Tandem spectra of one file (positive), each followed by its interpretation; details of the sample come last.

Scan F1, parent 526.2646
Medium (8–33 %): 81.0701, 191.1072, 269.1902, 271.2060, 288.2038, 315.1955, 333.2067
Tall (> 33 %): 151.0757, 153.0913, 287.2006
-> Tentative composition C26H40NO10+. Eluted at 239 s.

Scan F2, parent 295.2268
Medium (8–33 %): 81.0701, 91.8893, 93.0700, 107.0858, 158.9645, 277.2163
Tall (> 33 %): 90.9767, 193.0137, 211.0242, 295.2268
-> Losses from the precursor: H2O to 277.2163. Fragment formulas: 277.2163 C18H29O2+, 107.0858 C8H11+, 93.0700 C7H9+, 81.0701 C6H9+. Ion C18H31O3+, likely [M+H]+ of C18H30O3; structure open. Much of the strong signal is not assigned to this ion. Eluted at 246 s.

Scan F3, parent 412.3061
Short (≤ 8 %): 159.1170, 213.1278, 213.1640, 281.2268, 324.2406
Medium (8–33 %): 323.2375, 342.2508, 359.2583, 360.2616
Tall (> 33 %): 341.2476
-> Tentatively Norcholic acid, CC(CC(=O)O)C1CCC2C3C(O)CC4CC(O)CCC4(C)C3CC(O)C12C (C23H38O5, [M+NH4]+). Likely class: Steroids and steroid derivatives. Eluted at 239 s.
Ranked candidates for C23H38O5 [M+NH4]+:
- Norcholic acid, CC(CC(=O)O)C1CCC2C3C(O)CC4CC(O)CCC4(C)C3CC(O)C12C 0.53
- CC(CCC(=O)O)C1CCC2C1C(O)CC1C2C(O)CC2CC(O)CCC21C 0.08
- CC(CCC(=O)O)C1CCC2C3C(O)CC4CC(O)CCC4C3CC(O)C12C 0.05
- Noravicholic acid, CC(CC(=O)O)C1C(O)CC2C3C(O)CC4CC(O)CCC4(C)C3CCC21C 0.04
- CC(CCC(=O)O)C1C(O)CC2C1CCC1C2C(O)CC2CC(O)CCC21C 0.04
- something else 0.26

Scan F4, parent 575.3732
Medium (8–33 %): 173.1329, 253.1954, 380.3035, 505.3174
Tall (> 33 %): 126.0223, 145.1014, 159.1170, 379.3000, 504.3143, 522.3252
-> [M+NH4]+ of C29H51NO7S; a weak lead is CC(CCCC(C)C1CCC2C3C(O)CC4CC(O)CCC4(C)C3CC(O)C12C)C(=O)NCCS(=O)(=O)O or something close to it. Likely class: Steroids and steroid derivatives. Eluted at 247 s.
Ranked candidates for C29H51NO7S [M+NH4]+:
- CC(CCCC(C)C1CCC2C3C(O)CC4CC(O)CCC4(C)C3CC(O)C12C)C(=O)NCCS(=O)(=O)O 0.25
- something else 0.75

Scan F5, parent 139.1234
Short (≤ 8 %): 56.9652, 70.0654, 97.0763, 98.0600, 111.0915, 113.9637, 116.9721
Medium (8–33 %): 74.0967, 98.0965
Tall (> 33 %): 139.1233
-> Losses from the precursor: C2H4 to 111.0915, C3H6 to 97.0763. Tentative composition C8H15N2+. This spectrum alone may not be enough to confirm it. Eluted at 249 s.

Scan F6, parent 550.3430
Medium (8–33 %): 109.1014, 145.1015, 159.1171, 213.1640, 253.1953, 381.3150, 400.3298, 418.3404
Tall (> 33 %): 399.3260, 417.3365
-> Composition C27H52NO8S+; not identified further. Eluted at 243 s.

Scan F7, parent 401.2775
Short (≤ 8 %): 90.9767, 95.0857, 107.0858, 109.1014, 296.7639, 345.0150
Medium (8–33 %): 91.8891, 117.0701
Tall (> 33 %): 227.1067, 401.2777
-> Composition C22H38N2NaO3+; not identified further. This ion alone may not settle the call. Eluted at 236 s.

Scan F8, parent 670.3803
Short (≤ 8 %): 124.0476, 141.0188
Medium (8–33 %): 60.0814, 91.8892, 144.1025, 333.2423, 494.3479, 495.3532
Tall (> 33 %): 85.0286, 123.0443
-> Losses from the precursor: C6H8O6 to 494.3479. Ion C34H56NO12+, likely [M+H]+ of C34H55NO12; structure open. Likely class: Fatty Acyls. Eluted at 242 s.
Ranked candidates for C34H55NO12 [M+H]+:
- C[N+](C)(C)CC(CC(=O)[O-])OC(=O)CCCCCCCCCCCCCCc1cc(O)cc(OC2OC(C(=O)O)C(O)C(O)C2O)c1 (in silico) 0.22
- something else 0.78

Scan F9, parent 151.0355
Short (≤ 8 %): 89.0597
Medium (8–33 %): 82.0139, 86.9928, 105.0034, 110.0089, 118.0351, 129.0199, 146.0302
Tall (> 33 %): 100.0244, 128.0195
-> Likely magnesium adduct ion: MgC5H7N2O2+. Eluted at 234 s.

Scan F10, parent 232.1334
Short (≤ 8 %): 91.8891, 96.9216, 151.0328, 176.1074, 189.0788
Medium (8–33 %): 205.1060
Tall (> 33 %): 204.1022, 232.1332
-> Losses from the precursor: C2H4 to 204.1022. Ion C14H18NO2+, likely [M+H]+ of C14H17NO2; structure open. A better scan would help confirm this. Eluted at 237 s.

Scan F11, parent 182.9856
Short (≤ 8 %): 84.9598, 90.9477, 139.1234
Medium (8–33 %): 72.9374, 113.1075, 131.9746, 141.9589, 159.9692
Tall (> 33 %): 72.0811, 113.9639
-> Likely inorganic or metal-containing ion. Eluted at 249 s.

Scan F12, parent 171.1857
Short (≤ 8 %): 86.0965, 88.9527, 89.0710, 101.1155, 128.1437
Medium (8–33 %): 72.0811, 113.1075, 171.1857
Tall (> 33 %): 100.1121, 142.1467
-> Ion C10H23N2+, likely [M+H]+ of C10H22N2; structure open. Eluted at 234 s.
Ranked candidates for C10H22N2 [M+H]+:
- N,N,N',N'-tetraethylethene-1,2-diamine, CCN(C=CN(CC)CC)CC 0.17
- something else 0.83

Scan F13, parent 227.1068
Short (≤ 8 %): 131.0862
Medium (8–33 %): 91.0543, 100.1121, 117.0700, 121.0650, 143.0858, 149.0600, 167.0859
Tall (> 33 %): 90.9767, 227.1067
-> Losses from the precursor: C2H4O2 to 167.0859, C6H6 to 149.0600. Ion C15H15O2+, likely [M+H]+ of C15H14O2; structure open. Eluted at 234 s.
Ranked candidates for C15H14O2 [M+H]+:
- Pinosylvin methyl ether, COc1cc(O)cc(C=Cc2ccccc2)c1 0.47
- something else 0.53

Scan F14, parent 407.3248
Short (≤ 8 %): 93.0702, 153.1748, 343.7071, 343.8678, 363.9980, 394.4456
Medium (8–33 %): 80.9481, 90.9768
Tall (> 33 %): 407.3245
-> Composition C22H44N2NaO3+; not identified further. This ion alone may not settle the call. Eluted at 248 s.

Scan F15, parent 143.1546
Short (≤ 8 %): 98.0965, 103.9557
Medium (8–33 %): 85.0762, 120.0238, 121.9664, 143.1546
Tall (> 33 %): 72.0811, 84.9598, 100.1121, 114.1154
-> Ion C8H19N2+, likely [M+H]+ of C8H18N2; structure open. Eluted at 244 s.

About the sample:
Sample origin: Mus musculus
MS platform: Q Exactive
This injection: material: feces
Dataset: Mono-Colonized GF Reporter Mice
Tags: Germ-free, Mouse
